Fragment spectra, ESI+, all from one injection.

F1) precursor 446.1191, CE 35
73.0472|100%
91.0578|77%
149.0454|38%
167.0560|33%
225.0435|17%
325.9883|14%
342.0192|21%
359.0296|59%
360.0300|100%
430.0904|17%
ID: Likely siloxane background ion. tR 1.5 min.

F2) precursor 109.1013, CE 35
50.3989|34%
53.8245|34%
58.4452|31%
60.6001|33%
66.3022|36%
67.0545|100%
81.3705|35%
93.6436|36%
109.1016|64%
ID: Precursor loses C3H6 to 67.0545. Ion formula C8H13+; adduct and structure open. A better scan would help confirm this. Much of the strong signal is not assigned to this ion. tR 1.5 min.

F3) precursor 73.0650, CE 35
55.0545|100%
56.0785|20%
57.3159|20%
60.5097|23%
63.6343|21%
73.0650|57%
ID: Precursor loses H2O to 55.0545. Best ion formula, uncertain: C4H9O+. tR 1.6 min.
Ranked candidates for C4H8O [M+H]+: 2-methylpropanal, CC(C)C=O, p=0.14; Butanone, CCC(C)=O, p=0.07; something else, p=0.79

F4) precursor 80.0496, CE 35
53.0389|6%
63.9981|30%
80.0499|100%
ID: Precursor loses HCN to 53.0389. Best ion formula, uncertain: C5H6N+. Possibly formed in the source. tR 1.6 min.

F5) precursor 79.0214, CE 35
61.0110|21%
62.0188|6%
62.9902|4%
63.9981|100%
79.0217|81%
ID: Precursor loses H2O to 61.0110. Dimethyl sulfoxide, C[S+](C)[O-]; C2H6OS, [M+H]+. No standard was run. tR 1.5 min.
Ranked candidates for C2H6OS [M+H]+: Dimethyl sulfoxide, C[S+](C)[O-], p=0.90; something else, p=0.10

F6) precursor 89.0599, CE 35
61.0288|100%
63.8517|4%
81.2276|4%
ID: Precursor loses C2H4 to 61.0288. Tentatively Ethyl acetate, CCOC(C)=O (C4H8O2, [M+H]+). A better scan would help confirm this. tR 1.5 min.
Ranked candidates for C4H8O2 [M+H]+: Ethyl acetate, CCOC(C)=O, p=0.54; Isopropyl formate, CC(C)OC=O, p=0.08; something else, p=0.38

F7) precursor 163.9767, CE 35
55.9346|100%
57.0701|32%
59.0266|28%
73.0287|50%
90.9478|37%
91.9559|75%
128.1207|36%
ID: Likely inorganic or metal-containing ion. tR 1.5 min.

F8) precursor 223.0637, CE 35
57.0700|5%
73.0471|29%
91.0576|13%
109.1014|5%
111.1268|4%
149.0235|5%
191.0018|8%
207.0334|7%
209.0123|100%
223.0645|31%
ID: Likely metal adduct ion. tR 1.5 min.

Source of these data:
Sample origin: Vibrio cholerae
Acquired on: Thermo Fusion Orbitrap
Sample: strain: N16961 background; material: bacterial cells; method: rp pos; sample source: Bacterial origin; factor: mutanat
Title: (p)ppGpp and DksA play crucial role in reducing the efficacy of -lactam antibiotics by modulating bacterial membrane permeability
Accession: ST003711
